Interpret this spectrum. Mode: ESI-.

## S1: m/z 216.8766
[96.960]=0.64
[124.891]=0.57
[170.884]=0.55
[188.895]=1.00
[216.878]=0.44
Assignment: Likely inorganic or metal-containing ion. Confidence 0.80.
